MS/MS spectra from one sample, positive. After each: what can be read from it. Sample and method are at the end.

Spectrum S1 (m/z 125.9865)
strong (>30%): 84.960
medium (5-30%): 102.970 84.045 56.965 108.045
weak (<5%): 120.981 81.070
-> Reads as calcium adduct ion (CaC3H4NO2+). (p = 0.65). tR 4.3 min.

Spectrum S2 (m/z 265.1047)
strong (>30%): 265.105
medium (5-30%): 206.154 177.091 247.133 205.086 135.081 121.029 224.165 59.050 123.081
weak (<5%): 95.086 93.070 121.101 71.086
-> Small ions: 135.081 C9H11O+, 123.081 C8H11O+, 121.101 C9H13+, 95.086 C7H11+, 93.070 C7H9+, 71.086 C5H11+, 59.050 C3H7O+. No confident formula. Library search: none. tR 4.3 min.

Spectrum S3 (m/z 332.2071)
strong (>30%): 81.070 [C6H9+] 149.060 [C9H9O2+] 95.086 [C7H11+] 109.101 [C8H13+] 143.107 [C8H15O2+] 113.060 [C6H9O2+] 279.232 67.055 [C5H7+] 121.101 [C9H13+] 125.096 [C8H13O+] 107.086 [C8H11+] 251.201 135.117 [C10H15+] 57.070 [C4H9+]
-> Ion formula probably C16H30NO6+. This spectrum alone may not be enough to confirm it. (p = 0.70). tR 4.3 min.

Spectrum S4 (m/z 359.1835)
strong (>30%): 359.183 [precursor]
medium (5-30%): 149.060 [C9H9O2+] 95.086 [C7H11+] 341.173 [C19H26NaO4+] 193.050 [C10H9O4+] 81.070 [C6H9+] 99.044 [C5H7O2+] 109.101 [C8H13+] 177.164 [C13H21+] 105.034 [C7H5O+] 125.097 [C8H13O+] 135.117 [C10H15+] 55.055 [C4H7+] 107.086 [C8H11+]
-> Ion formula probably C19H28NaO5+. (p = 0.58). tR 4.3 min.

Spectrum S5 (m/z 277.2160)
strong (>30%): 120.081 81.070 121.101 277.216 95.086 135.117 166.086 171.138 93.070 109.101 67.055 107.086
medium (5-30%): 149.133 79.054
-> Small ions: 171.138 C10H19O2+, 149.133 C11H17+, 135.117 C10H15+, 121.101 C9H13+, 109.101 C8H13+, 107.086 C8H11+, 95.086 C7H11+, 93.070 C7H9+, 81.070 C6H9+, 79.054 C6H7+, 67.055 C5H7+. No confident formula. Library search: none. tR 4.4 min.

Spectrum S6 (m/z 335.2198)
strong (>30%): 335.219 [precursor]
medium (5-30%): 107.086 [C8H11+] 81.070 [C6H9+] 95.086 [C7H11+] 90.977 69.070 [C5H9+] 93.070 [C7H9+] 121.101 [C9H13+]
weak (<5%): 317.210 [C18H30NaO3+] 165.091 [C10H13O2+] 133.101 [C10H13+] 109.101 [C8H13+] 135.117 [C10H15+] 83.086 [C6H11+]
-> Ion formula probably C18H32NaO4+. Another ion of the same compound would help confirm this. (p = 0.88). tR 4.4 min.

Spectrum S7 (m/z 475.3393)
strong (>30%): 475.340 [precursor]
medium (5-30%): 253.143 [C14H21O4+] 99.044 [C5H7O2+] 133.102 [C10H13+] 227.128 [C12H19O4+] 109.101 [C8H13+] 123.081 [C8H11O+] 107.086 [C8H11+] 111.081 [C7H11O+] 81.070 [C6H9+] 149.096 [C10H13O+] 97.101 [C7H13+] 151.112 [C10H15O+] 125.096 [C8H13O+]
-> Ion formula probably C27H48NaO5+. A better scan would help confirm this. (p = 0.72). tR 4.4 min.

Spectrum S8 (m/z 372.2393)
strong (>30%): 167.107 [C10H15O2+] 107.086 [C8H11+]
medium (5-30%): 355.264 121.101 [C9H13+] 149.096 [C10H13O+] 189.113 [C9H17O4+] 93.070 [C7H9+] 125.096 [C8H13O+] 95.086 [C7H11+] 81.070 [C6H9+] 90.977 168.110 159.117 [C12H15+] 119.086 [C9H11+]
-> C19H34NO6+; most likely C19H30O6 as [M+NH4]+. No structure assigned. (p = 0.88). tR 4.4 min.
